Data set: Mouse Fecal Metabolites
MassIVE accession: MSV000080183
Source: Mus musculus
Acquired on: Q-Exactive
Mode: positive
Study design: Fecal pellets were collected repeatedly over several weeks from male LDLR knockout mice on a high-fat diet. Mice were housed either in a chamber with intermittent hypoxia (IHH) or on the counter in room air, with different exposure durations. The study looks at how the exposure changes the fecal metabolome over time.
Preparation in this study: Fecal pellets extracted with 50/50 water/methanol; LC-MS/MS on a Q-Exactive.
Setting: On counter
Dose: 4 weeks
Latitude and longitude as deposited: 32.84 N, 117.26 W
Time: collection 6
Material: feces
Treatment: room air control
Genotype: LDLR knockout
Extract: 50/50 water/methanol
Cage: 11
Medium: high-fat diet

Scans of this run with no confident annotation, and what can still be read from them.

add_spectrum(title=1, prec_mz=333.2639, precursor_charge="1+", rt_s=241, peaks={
    67.0545: (46, "C5H7+"),
    69.0701: (19, "C5H9+"),
    81.0700: (83, "C6H9+"),
    93.0699: (23, "C7H9+"),
    95.0854: (75, "C7H11+"),
    107.0854: (21, "C8H11+"),
    109.1012: (39, "C8H13+"),
    121.1012: (29, "C9H13+"),
    123.1169: (41, "C9H15+"),
    135.1171: (19, "C10H15+ (loss of C8H22O5)"),
    137.1326: (18, "C10H17+ (loss of C8H20O5)"),
    261.2209: (20, "C18H29O+ (loss of H8O4)"),
    269.1892: 33,
    270.1927: 23,
    279.2310: (100, "C18H31O2+ (loss of 3 H2O)"),
    280.2345: 22,
    287.1991: 20,
    315.1949: 22
})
Ion C18H37O5+, likely [M+H]+ of C18H36O5; structure open. This scan alone may not settle the call.

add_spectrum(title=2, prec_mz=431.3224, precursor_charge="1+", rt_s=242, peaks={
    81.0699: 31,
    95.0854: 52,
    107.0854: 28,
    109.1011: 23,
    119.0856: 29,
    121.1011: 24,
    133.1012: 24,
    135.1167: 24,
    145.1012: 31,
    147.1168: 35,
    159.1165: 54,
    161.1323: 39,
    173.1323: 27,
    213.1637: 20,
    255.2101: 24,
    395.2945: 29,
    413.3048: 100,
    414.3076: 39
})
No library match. No confident formula. By mass alone: 173.1323 C13H17+, 161.1323 C12H17+, 159.1165 C12H15+, 147.1168 C11H15+, 145.1012 C11H13+, 135.1167 C10H15+, 133.1012 C10H13+, 121.1011 C9H13+, 119.0856 C9H11+, 109.1011 C8H13+, 107.0854 C8H11+, 95.0854 C7H11+, 81.0699 C6H9+.

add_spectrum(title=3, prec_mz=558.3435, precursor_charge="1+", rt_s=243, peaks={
    59.0495: (8, "C3H7O+"),
    81.0699: (8, "C6H9+"),
    95.0854: (7, "C7H11+"),
    97.1023: (6, "C7H13+"),
    105.0708: (5, "C8H9+"),
    107.0866: (5, "C8H11+"),
    109.1022: (5, "C8H13+"),
    117.0546: (15, "C5H9O3+"),
    126.0236: 8,
    133.1012: (9, "C10H13+"),
    145.1030: 6,
    154.0879: 5,
    159.1188: 5,
    183.1196: (6, "C11H19S+"),
    200.0940: 5,
    211.1510: (5, "C13H23S+"),
    353.2552: (5, "C17H37O7+"),
    558.3412: (100, "C29H52NO7S+ (precursor)")
})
Ion C29H52NO7S+, likely [M+H]+ of C29H51NO7S; structure open. Likely class: Steroids and steroid derivatives. This scan alone may not settle the call.

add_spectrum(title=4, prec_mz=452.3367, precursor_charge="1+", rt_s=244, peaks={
    81.0699: (43, "C6H9+"),
    93.0698: (27, "C7H9+"),
    95.0853: (36, "C7H11+"),
    107.0867: (35, "C8H11+"),
    109.1014: (32, "C8H13+"),
    121.1025: 27,
    126.0220: 37,
    133.1011: (31, "C10H13+"),
    147.1172: (26, "C11H15+"),
    159.1166: (36, "C12H15+"),
    165.0907: (27, "C10H13O2+"),
    213.1640: (26, "C16H21+"),
    325.2534: (25, "C23H33O+ (loss of C3H13NO4)"),
    353.2473: (74, "C24H33O2+ (loss of C2H13NO3)"),
    371.2577: (100, "C24H35O3+ (loss of C2H11NO2)"),
    372.2604: 32,
    389.2681: (73, "C24H37O4+ (loss of C2H9NO)"),
    407.2808: (42, "C24H39O5+ (loss of C2H7N)")
})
Ion formula probably C26H46NO5+.

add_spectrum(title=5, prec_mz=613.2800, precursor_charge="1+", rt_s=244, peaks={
    126.0220: (44, "C2H8NO3S+"),
    159.1187: 10,
    199.1479: (8, "C15H19+"),
    208.0635: (16, "C7H14NO4S+"),
    209.1355: (15, "C13H21S+"),
    213.1669: (9, "C13H25S+"),
    227.1429: (14, "C16H19O+"),
    227.1828: (6, "C14H27S+"),
    319.2415: 25,
    320.2457: 7,
    337.2521: 50,
    338.2549: 15,
    462.2668: 100,
    463.2705: 33,
    464.2811: 6,
    480.2778: 33,
    481.2809: 11,
    498.2875: (19, "C23H48NO6S2+ (loss of C3HNO4)")
})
Tentatively 3-Sulfocholyltaurine, CC(CCC(=O)NCCS(=O)(=O)O)C1CCC2C3C(O)CC4CC(OS(=O)(=O)O)CCC4(C)C3CC(O)C12C or a related isomer (C26H45NO10S2, [M+NH4]+). Likely class: Steroids and steroid derivatives.
Possible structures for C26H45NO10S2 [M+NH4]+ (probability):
0.28 3-Sulfocholyltaurine, CC(CCC(=O)NCCS(=O)(=O)O)C1CCC2C3C(O)CC4CC(OS(=O)(=O)O)CCC4(C)C3CC(O)C12C
0.14 CC(CCC(=O)NCCS(=O)(=O)O)C1CCC2C3C(OS(=O)(=O)O)CC4CC(O)CCC4(C)C3CC(O)C12C
0.03 CC(CCC(=O)NCCS(=O)(=O)O)C1CCC2C3C(O)CC4CC(O)CCC4(C)C3CC(OS(=O)(=O)O)C12C (in silico)
0.55 not listed

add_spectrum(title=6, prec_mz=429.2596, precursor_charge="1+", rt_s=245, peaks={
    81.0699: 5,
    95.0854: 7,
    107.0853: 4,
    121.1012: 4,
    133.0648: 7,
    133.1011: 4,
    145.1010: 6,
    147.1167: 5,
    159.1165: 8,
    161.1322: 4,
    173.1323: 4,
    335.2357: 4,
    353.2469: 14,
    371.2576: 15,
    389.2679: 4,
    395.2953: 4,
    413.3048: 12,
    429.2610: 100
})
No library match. No confident formula. By mass alone: 173.1323 C13H17+, 161.1322 C12H17+, 159.1165 C12H15+, 147.1167 C11H15+, 145.1010 C11H13+, 133.1011 C10H13+, 121.1012 C9H13+, 107.0853 C8H11+, 95.0854 C7H11+, 81.0699 C6H9+.

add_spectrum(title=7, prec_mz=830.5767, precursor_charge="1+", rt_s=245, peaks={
    213.1636: (8, "C16H21+"),
    227.1430: (5, "C16H19O+"),
    231.1738: (7, "C16H23O+"),
    243.1372: (5, "C16H19O2+"),
    245.1530: (6, "C16H21O2+"),
    307.2408: (6, "C23H31+"),
    317.2256: (4, "C24H29+"),
    325.2515: (14, "C23H33O+"),
    335.2359: (12, "C24H31O+"),
    353.2469: (67, "C24H33O2+"),
    354.2502: 16,
    371.2575: (100, "C24H35O3+"),
    372.2609: 24,
    373.2694: 4,
    389.2681: (77, "C24H37O4+"),
    390.2714: 19,
    407.2787: (100, "C24H39O5+"),
    408.2820: 25
})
[2M+NH4]+ of C24H38O5; probably 3-Dehydrocholic acid, CC(CCC(=O)O)C1CCC2C3C(O)CC4CC(=O)CCC4(C)C3CC(O)C12C or a near isomer. Another ion of the same compound would help confirm this.

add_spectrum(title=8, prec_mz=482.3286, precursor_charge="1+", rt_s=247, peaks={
    75.0264: (100, "C3H7S+"),
    92.0527: (27, "C3H10NS+"),
    95.0853: (5, "C7H11+"),
    107.0855: (5, "C8H11+"),
    121.1011: (5, "C9H13+"),
    126.0219: (17, "C2H8NO3S+"),
    135.1168: (4, "C10H15+"),
    147.1168: (7, "C11H15+"),
    159.1167: (6, "C12H15+"),
    161.1323: (8, "C12H17+"),
    175.1480: (5, "C13H19+"),
    201.1638: (6, "C15H21+"),
    208.0637: (5, "C7H14NO4S+"),
    319.2409: (5, "C24H31+ (loss of C3H17NO4S)"),
    337.2519: (8, "C24H33O+ (loss of C3H15NO3S)"),
    428.2979: (9, "C27H42NOS+ (loss of 3 H2O)"),
    446.3086: (9, "C27H44NO2S+ (loss of 2 H2O)"),
    464.2919: 10
})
[M+H]+ of C27H47NO4S; best candidate, uncertain: CSCCNC(=O)CCC(C)C1CCC2C3C(O)C(O)C4CC(O)CCC4(C)C3CCC12C.
Possible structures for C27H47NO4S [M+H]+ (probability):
0.55 CSCCNC(=O)CCC(C)C1CCC2C3C(O)C(O)C4CC(O)CCC4(C)C3CCC12C
0.17 CSCCNC(=O)CCC(C)C1CCC2C3C(O)CC4CC(O)CCC4(C)C3CC(O)C12C
0.28 not listed

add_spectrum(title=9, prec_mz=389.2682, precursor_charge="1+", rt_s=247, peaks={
    81.0699: (20, "C6H9+"),
    95.0854: (16, "C7H11+"),
    105.0698: (27, "C8H9+"),
    107.0854: (16, "C8H11+"),
    121.1011: (13, "C9H13+"),
    131.0855: (14, "C10H11+"),
    133.1011: (26, "C10H13+"),
    135.1167: (14, "C10H15+"),
    145.1011: (22, "C11H13+"),
    147.1167: (20, "C11H15+"),
    159.1165: (66, "C12H15+"),
    161.1321: (20, "C12H17+"),
    173.1323: (18, "C13H17+"),
    199.1481: (16, "C15H19+ (loss of C9H18O4)"),
    213.1635: (14, "C16H21+ (loss of C8H16O4)"),
    337.2514: 23,
    355.2625: 100,
    373.2730: 45
})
Ion formula C24H37O4+; adduct and structure open. May be an in-source fragment.

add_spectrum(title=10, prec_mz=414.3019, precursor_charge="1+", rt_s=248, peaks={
    81.0699: (33, "C6H9+"),
    95.0854: (31, "C7H11+"),
    105.0698: (24, "C8H9+"),
    107.0855: (25, "C8H11+"),
    109.1012: (24, "C8H13+"),
    119.0856: (21, "C9H11+"),
    121.1012: (22, "C9H13+"),
    133.1012: (31, "C10H13+"),
    145.1012: (37, "C11H13+"),
    147.1188: 37,
    159.1167: (70, "C12H15+"),
    161.1322: (32, "C12H17+"),
    173.1349: 24,
    230.1207: 48,
    337.2519: (24, "C24H33O+ (loss of C2H7NO2)"),
    355.2626: (100, "C24H35O2+ (loss of C2H5NO)"),
    356.2661: 31,
    373.2737: (22, "C24H37O3+ (loss of C2H3N)")
})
Tentatively Glycoursodeoxycholic acid, CC(CCC(=O)NCC(=O)O)C1CCC2C3C(O)CC4CC(O)CCC4(C)C3CCC12C or a related isomer (C26H43NO5, [M+H-2H2O]+).
Possible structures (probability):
0.20 Glycoursodeoxycholic acid, CC(CCC(=O)NCC(=O)O)C1CCC2C3C(O)CC4CC(O)CCC4(C)C3CCC12C as [M+H-2H2O]+
0.08 Glycohyodeoxycholic acid, CC(CCC(=O)NCC(=O)O)C1CCC2C3CC(O)C4CC(O)CCC4(C)C3CCC12C as [M+H-2H2O]+
0.07 CC(CCC(=O)O)C1CCC2C3C(O)CC4CC(OC(=O)CN)CCC4(C)C3CCC12C as [M+H-2H2O]+
0.04 CC(CCC(=O)NCC(=O)O)C1CCC2C3CC=C4CC(O)CCC4(C)C3CCC12C as [M+H-H2O]+
0.61 not listed

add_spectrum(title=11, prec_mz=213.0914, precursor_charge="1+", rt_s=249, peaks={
    88.0755: 5,
    91.0541: (11, "C7H7+ (loss of C7H6O2)"),
    103.0541: (6, "C8H7+ (loss of C6H6O2)"),
    107.0491: (35, "C7H7O+ (loss of C7H6O)"),
    121.0285: (7, "C7H5O2+ (loss of C7H8)"),
    135.0441: (100, "C8H7O2+ (loss of C6H6)"),
    136.0475: 11,
    167.0855: (9, "C13H11+ (loss of CH2O2)"),
    195.0808: (5, "C14H11O+ (loss of H2O)"),
    213.0910: (86, "C14H13O2+ (precursor)")
})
[M+H]+ of C14H12O2; best candidate, uncertain: Pinosylvin, Oc1cc(O)cc(C=Cc2ccccc2)c1.
Possible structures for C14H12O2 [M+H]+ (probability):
0.62 Pinosylvin, Oc1cc(O)cc(C=Cc2ccccc2)c1
0.04 2-phenyl-2,3-dihydro-1-benzofuran-4-ol, Oc1cccc2c1CC(c1ccccc1)O2
0.34 not listed

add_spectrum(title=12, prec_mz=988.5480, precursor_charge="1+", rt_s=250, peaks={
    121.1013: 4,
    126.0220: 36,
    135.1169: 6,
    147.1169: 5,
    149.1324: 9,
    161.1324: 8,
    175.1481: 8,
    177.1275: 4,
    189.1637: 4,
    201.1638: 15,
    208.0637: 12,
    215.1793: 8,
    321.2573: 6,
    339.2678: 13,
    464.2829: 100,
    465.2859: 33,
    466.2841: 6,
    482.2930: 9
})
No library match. No confident formula. By mass alone: 161.1324 C12H17+, 149.1324 C11H17+, 147.1169 C11H15+, 135.1169 C10H15+.

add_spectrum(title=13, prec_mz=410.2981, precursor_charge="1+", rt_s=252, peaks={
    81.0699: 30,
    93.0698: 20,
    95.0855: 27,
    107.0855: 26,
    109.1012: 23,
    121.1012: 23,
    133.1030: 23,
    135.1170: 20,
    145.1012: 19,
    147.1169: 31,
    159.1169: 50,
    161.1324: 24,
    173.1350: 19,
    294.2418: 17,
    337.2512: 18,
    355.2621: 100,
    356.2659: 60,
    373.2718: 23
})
[M+H]+ of C24H40O5; probably Muricholic acid, CC(CCC(=O)O)C1CCC2C3C(O)C(O)C4CC(O)CCC4(C)C3CCC12C or a near isomer. What was isolated is the M+1 isotope of that ion.

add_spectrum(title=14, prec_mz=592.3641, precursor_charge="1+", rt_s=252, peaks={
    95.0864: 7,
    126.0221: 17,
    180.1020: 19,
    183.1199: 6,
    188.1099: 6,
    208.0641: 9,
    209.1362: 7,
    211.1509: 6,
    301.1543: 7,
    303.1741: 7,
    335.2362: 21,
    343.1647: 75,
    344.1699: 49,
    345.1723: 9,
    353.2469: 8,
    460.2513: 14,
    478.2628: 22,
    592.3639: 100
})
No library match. No confident formula. By mass alone: 95.0864 C7H11+.

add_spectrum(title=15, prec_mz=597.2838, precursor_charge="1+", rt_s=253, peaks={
    107.0854: (8, "C8H11+"),
    126.0219: (57, "C2H8NO3S+"),
    149.1324: (8, "C11H17+"),
    161.1321: (10, "C12H17+"),
    175.1479: (8, "C13H19+"),
    201.1640: (16, "C15H21+"),
    208.0636: (17, "C7H14NO4S+"),
    209.1326: 9,
    215.1797: (11, "C16H23+"),
    319.2418: 7,
    337.2517: 17,
    338.2553: 8,
    339.2670: (14, "C24H35O+"),
    462.2662: (16, "C22H40NO9+ (loss of C4H9NS2)"),
    463.2701: (17, "C23H43O7S+ (loss of C3H6N2O2S)"),
    464.2823: 100,
    465.2858: 31,
    482.2930: (12, "C23H48NO5S2+ (loss of C3HNO4)")
})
[M+NH4]+ of C26H45NO9S2; best candidate, uncertain: Taurochenodeoxycholic acid 3-sulfate, CC(CCC(=O)NCCS(=O)(=O)O)C1CCC2C3C(O)CC4CC(OS(=O)(=O)O)CCC4(C)C3CCC12C. This scan alone may not settle the call.
Possible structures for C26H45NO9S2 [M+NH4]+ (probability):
0.58 Taurochenodeoxycholic acid 3-sulfate, CC(CCC(=O)NCCS(=O)(=O)O)C1CCC2C3C(O)CC4CC(OS(=O)(=O)O)CCC4(C)C3CCC12C
0.03 taurodeoxycholic acid 3-sulfate, CC(CCC(=O)NCCS(=O)(=O)O)C1CCC2C3CCC4CC(OS(=O)(=O)O)CCC4(C)C3CC(O)C12C
0.39 not listed
